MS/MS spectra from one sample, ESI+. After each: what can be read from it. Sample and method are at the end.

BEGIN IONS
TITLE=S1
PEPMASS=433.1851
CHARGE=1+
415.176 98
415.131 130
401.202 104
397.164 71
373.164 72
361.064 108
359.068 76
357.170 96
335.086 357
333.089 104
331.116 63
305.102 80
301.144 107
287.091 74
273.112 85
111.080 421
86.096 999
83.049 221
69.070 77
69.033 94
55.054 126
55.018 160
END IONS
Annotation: Losses from the precursor: C5H8O4 to 301.144. Small ions: 111.080 C7H11O+, 86.096 C5H12N+, 83.049 C5H7O+, 69.070 C5H9+, 69.033 C4H5O+, 55.054 C4H7+, 55.018 C3H3O+. Often a marker: 86.096 (leucine or isoleucine immonium); isomers are possible. No formula scored well. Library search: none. Retention 5.4 min.

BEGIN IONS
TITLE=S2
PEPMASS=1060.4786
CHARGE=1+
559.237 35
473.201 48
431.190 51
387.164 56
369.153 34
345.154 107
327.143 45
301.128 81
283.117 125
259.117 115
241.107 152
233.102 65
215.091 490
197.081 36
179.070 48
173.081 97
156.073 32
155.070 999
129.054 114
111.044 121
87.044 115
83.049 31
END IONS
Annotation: Small ions: 155.070 C8H11O3+, 129.054 C6H9O3+, 111.044 C6H7O2+, 87.044 C4H7O2+. No formula scored well. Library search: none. Retention 5.4 min.

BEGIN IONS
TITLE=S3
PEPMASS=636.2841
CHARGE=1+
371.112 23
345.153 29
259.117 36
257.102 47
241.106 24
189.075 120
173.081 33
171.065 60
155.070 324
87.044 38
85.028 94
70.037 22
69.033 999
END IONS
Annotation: Ranked ion formulas (unconfirmed): C28H46NO15+ (score 0.71, explains 91%). Top candidate: [M+NH4]+ of C28H42O15. If C28H46NO15+: main product ions: 257.102 C12H17O6+, 189.075 C8H13O5+, 171.065 C8H11O4+, 155.070 C8H11O3+, 85.028 C4H5O2+, 69.033 C4H5O+. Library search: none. Retention 5.5 min.

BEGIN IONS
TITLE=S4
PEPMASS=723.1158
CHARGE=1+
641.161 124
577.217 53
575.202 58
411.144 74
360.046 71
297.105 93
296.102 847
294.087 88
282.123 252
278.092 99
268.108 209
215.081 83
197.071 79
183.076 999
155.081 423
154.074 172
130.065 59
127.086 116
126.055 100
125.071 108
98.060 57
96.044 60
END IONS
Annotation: Small ions: 155.081 C7H11N2O2+, 130.065 C9H8N+, 127.086 C6H11N2O+, 126.055 C6H8NO2+, 125.071 C6H9N2O+, 98.060 C5H8NO+, 96.044 C5H6NO+. No formula scored well. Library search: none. Retention 5.5 min.

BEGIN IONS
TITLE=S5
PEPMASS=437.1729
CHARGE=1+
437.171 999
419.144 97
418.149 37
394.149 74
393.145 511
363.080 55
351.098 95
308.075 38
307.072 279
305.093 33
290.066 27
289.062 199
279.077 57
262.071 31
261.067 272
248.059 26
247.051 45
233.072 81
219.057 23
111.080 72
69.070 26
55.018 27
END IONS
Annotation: Small ions: 111.080 C7H11O+, 69.070 C5H9+, 55.018 C3H3O+. No formula scored well. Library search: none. Retention 5.5 min.

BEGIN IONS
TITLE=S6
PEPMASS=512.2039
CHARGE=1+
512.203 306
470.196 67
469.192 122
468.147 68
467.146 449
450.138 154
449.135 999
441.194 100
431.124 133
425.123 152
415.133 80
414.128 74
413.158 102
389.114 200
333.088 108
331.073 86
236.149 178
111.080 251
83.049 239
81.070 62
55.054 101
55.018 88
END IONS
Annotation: Losses from the precursor: C2H7N to 467.146. Small ions: 111.080 C7H11O+, 83.049 C5H7O+, 81.070 C6H9+, 55.054 C4H7+, 55.018 C3H3O+. No formula scored well. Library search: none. Retention 5.5 min.

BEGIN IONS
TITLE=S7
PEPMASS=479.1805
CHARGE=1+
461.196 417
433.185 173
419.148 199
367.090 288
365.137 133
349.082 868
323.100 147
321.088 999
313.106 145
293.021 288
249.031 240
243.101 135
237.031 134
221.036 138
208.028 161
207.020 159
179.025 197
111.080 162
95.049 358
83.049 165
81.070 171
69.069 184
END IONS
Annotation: Tentative composition C26H27N2O7+. Retention 5.5 min.
Annotated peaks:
m/z 69.069 C5H9+
m/z 81.070 C6H9+
m/z 83.049 C5H7O+
m/z 95.049 C6H7O+
m/z 111.080 C7H11O+
m/z 243.101 C15H15O3+
m/z 313.106 C18H17O5+
m/z 321.088 C18H13N2O4+
m/z 323.100 C15H17NO7+•
m/z 349.082 C19H13N2O5+
m/z 365.137 C22H21O5+
m/z 367.090 C19H15N2O6+
m/z 419.148 C25H23O6+ (loss of CH4N2O)

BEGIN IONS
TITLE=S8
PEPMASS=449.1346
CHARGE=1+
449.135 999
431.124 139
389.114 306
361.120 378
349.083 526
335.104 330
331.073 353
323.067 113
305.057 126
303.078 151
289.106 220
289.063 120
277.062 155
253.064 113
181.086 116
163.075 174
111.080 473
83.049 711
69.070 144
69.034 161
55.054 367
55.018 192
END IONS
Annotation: Losses from the precursor: H2O to 431.124, C2H4O2 to 389.114, C6H10O4 to 303.078. Ranked ion formulas (unconfirmed): C22H26O8P+ (score 0.71, explains 100%); C23H26ClO7+ (score 0.11, explains 97%). If C22H26O8P+: fragment formulas: 431.124 C22H24O7P+, 389.114 C20H22O6P+, 361.120 C19H22O5P+, 349.083 C17H18O6P+, 335.104 C17H20O5P+, 331.073 C17H16O5P+, 323.067 C15H16O6P+, 305.057 C15H14O5P+, 303.078 C16H16O4P+, 289.106 C16H17O5+, 289.063 C15H14O4P+, 277.062 C14H14O4P+, 181.086 C10H13O3+, 163.075 C10H11O2+, 111.080 C7H11O+, 83.049 C5H7O+, 69.070 C5H9+, 69.034 C4H5O+, 55.054 C4H7+, 55.018 C3H3O+. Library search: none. Retention 5.5 min.

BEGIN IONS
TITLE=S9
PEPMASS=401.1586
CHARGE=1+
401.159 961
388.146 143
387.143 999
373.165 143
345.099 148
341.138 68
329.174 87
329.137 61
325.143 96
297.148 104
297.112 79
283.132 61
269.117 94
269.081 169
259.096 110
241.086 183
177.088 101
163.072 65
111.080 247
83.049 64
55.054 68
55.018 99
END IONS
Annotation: Tentative composition C22H25O7+. Retention 5.5 min.
Annotated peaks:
m/z 55.018 C3H3O+
m/z 55.054 C4H7+
m/z 83.049 C5H7O+
m/z 111.080 C7H11O+
m/z 241.086 C15H13O3+
m/z 259.096 C15H15O4+
m/z 269.081 C16H13O4+
m/z 269.117 C17H17O3+
m/z 283.132 C18H19O3+
m/z 297.112 C18H17O4+
m/z 297.148 C19H21O3+
m/z 325.143 C20H21O4+ (loss of C2H4O3)
m/z 329.137 C19H21O5+ (loss of C3H4O2)
m/z 329.174 C20H25O4+ (loss of C2O3)
m/z 341.138 C20H21O5+ (loss of C2H4O2)
m/z 373.165 C21H25O6+ (loss of CO)
m/z 387.143 C21H23O7+ (loss of CH2)
m/z 401.159 C22H25O7+ (precursor)

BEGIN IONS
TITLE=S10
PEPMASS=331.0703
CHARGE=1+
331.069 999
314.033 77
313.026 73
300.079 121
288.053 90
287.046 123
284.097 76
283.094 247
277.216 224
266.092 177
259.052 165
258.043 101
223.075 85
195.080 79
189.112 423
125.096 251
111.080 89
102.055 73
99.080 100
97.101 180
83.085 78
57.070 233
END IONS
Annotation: Ion C16H17ClNaO4+, likely [M+Na]+ of C16H17ClO4; structure open. Another ion of the same compound would help confirm this. Retention 5.5 min.
Annotated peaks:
m/z 57.070 C4H9+
m/z 83.085 C6H11+
m/z 97.101 C7H13+
m/z 99.080 C6H11O+
m/z 111.080 C7H11O+
m/z 125.096 C8H13O+
m/z 195.080 C14H11O+
m/z 223.075 C15H11O2+
m/z 258.043 C15H11ClO2+•
m/z 259.052 C15H12ClO2+ (loss of CH5NaO2)
m/z 266.092 C15H15NaO3+•
m/z 283.094 C15H16NaO4+ (loss of CHCl)
m/z 288.053 C14H14ClNaO3+•
m/z 331.069 C16H17ClNaO4+ (precursor)

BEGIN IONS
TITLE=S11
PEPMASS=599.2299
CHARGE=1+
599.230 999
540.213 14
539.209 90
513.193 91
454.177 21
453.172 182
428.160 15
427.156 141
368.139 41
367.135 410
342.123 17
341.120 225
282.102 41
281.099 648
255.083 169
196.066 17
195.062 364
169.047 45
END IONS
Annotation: Losses from the precursor: C2H4O2 to 539.209, C6H10O4 to 453.172. No formula scored well. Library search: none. Retention 5.6 min.

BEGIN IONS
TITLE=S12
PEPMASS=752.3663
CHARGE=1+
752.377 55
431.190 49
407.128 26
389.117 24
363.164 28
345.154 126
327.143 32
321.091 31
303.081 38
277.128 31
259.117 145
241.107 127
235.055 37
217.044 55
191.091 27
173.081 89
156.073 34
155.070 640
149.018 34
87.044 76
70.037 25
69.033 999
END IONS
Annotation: Ion C34H58NO17+, likely [M+NH4]+ of C34H54O17; structure open. Class: Carboxylic acids and derivatives. Retention 5.6 min.
Annotated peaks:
m/z 69.033 C4H5O+
m/z 87.044 C4H7O2+
m/z 155.070 C8H11O3+
m/z 173.081 C8H13O4+
m/z 241.107 C12H17O5+
m/z 259.117 C12H19O6+
m/z 345.154 C16H25O8+
m/z 431.190 C20H31O10+
m/z 752.377 C34H58NO17+ (precursor)
Structure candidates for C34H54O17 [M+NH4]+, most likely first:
22% CCOC(=O)CC(C)OC(=O)CC(C)OC(=O)CC(C)OC(=O)CC(C)OC(=O)CC(C)OC(=O)CC(C)OC(=O)CC(C)OC(=O)CC(C)O (in silico)
78% other

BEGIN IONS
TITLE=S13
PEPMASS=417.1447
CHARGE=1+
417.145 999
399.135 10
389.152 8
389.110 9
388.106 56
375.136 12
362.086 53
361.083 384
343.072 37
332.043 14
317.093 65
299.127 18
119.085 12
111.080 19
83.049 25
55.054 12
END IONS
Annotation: Tentative composition C19H26N2NaO5S+. Retention 5.6 min.
Annotated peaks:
m/z 83.049 C5H7O+
m/z 111.080 C7H11O+
m/z 299.127 C18H19O4+
m/z 317.093 C14H18N2NaO3S+
m/z 343.072 C15H16N2NaO4S+ (loss of C4H10O)
m/z 361.083 C15H18N2NaO5S+ (loss of C4H8)
m/z 388.106 C17H21N2NaO5S+•
m/z 417.145 C19H26N2NaO5S+ (precursor)

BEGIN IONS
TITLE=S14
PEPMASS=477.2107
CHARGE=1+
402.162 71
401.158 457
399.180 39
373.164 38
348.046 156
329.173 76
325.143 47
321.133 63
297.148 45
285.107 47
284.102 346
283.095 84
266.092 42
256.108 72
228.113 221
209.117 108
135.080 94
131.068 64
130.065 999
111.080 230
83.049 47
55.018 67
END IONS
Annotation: Tentative composition C25H33O9+. Another ion of the same compound would help confirm this. Retention 5.6 min.

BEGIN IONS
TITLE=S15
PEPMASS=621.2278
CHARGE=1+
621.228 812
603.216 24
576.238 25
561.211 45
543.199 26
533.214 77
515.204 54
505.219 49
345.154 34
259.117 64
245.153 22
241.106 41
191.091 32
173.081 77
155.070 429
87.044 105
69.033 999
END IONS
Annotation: Ranked ion formulas (unconfirmed): C29H37N2O13+ (score 0.76, explains 87%); C32H38NaO11+ (score 0.15, explains 91%). Top candidate: [M+H]+ of C29H36N2O13. If C29H37N2O13+: peaks explained: 533.214 C26H33N2O10+, 515.204 C26H31N2O9+, 505.219 C25H33N2O9+, 259.117 C12H19O6+, 241.106 C12H17O5+, 173.081 C8H13O4+, 155.070 C8H11O3+, 87.044 C4H7O2+, 69.033 C4H5O+. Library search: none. Retention 5.6 min.

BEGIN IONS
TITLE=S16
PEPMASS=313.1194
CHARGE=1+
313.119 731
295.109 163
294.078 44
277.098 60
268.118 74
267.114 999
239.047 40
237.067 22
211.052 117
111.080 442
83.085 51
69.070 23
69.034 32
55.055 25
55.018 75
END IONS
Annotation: Tentative composition C16H22ClO4+. Retention 5.6 min.
Annotated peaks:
m/z 55.018 C3H3O+
m/z 83.085 C6H11+
m/z 111.080 C7H11O+
m/z 211.052 C11H12ClO2+
m/z 239.047 C12H12ClO3+ (loss of C4H10O)
m/z 267.114 C15H20ClO2+ (loss of CH2O2)
m/z 277.098 C16H18ClO2+ (loss of 2 H2O)
m/z 295.109 C16H20ClO3+ (loss of H2O)
m/z 313.119 C16H22ClO4+ (precursor)
Structure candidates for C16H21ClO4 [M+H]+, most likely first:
10% CCC(C)C=CC1=CC2=C(Cl)C(=O)C(C)(O)C(O)C2CO1 (in silico)
90% other

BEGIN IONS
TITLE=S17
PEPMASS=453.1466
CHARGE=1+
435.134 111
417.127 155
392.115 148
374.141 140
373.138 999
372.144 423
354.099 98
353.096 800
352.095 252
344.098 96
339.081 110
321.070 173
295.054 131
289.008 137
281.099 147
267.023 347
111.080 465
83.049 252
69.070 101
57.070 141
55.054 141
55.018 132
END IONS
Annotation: Probably not a sample metabolite as such: iron adduct ion, FeC17H35NO7S+. Retention 5.6 min.

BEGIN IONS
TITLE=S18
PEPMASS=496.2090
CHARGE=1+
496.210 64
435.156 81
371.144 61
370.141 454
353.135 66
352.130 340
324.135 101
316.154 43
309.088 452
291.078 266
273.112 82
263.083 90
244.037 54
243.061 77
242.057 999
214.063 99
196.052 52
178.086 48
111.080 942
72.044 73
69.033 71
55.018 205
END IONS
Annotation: Small ions: 111.080 C7H11O+, 72.044 C3H6NO+, 69.033 C4H5O+, 55.018 C3H3O+. No formula scored well. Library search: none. Retention 5.6 min.

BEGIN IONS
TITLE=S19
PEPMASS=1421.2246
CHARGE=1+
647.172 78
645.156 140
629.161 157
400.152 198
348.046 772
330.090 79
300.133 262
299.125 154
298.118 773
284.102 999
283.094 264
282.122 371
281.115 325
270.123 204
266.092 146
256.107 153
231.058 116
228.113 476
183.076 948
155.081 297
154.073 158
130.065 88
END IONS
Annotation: Small ions: 155.081 C7H11N2O2+, 130.065 C9H8N+. No formula scored well. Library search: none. Retention 5.7 min.

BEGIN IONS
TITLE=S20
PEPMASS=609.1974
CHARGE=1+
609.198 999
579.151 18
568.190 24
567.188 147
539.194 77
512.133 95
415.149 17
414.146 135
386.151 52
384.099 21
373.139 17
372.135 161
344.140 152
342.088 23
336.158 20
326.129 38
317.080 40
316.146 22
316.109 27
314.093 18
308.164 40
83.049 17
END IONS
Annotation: Losses from the precursor: C2H2O to 567.188. Small ions: 83.049 C5H7O+. No formula scored well. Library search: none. Retention 5.7 min.

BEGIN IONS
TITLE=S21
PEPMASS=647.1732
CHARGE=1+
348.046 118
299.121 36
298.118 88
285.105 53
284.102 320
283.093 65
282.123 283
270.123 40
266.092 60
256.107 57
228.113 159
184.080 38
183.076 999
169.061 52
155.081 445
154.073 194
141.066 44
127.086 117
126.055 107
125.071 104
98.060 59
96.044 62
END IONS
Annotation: Small ions: 169.061 C7H9N2O3+, 155.081 C7H11N2O2+, 127.086 C6H11N2O+, 126.055 C6H8NO2+, 125.071 C6H9N2O+, 98.060 C5H8NO+, 96.044 C5H6NO+. No formula scored well. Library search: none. Retention 5.7 min.

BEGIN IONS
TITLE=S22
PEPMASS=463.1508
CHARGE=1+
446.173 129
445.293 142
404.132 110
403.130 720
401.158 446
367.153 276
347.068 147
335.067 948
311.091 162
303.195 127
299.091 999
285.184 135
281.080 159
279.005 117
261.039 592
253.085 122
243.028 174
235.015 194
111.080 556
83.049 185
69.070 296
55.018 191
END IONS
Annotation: Tentative composition C25H28KO6+. Another ion of the same compound would help confirm this. Retention 5.7 min.
Annotated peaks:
m/z 55.018 C3H3O+
m/z 69.070 C5H9+
m/z 83.049 C5H7O+
m/z 111.080 C7H11O+
m/z 235.015 C13H8KO2+
m/z 243.028 C13H7O5+
m/z 253.085 C16H13O3+
m/z 261.039 C13H9O6+
m/z 279.005 C14H8KO4+
m/z 281.080 C17H13O4+
m/z 285.184 C19H25O2+
m/z 299.091 C17H15O5+
m/z 311.091 C18H15O5+
m/z 335.067 C18H16KO4+
m/z 347.068 C19H16KO4+
m/z 367.153 C22H23O5+ (loss of C3H5KO)
m/z 403.130 C23H24KO4+ (loss of C2H4O2)

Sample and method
Organism or sample type: Alternaria
Mass spectrometer: Q Exactive
Material: fungal culture extract
Extract: ethyl acetate
Time: 3 weeks
Method: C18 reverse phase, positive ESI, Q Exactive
Title: Chemical and Genetic Fungal Diversity
Keywords: LCMS, ALTERNARIA
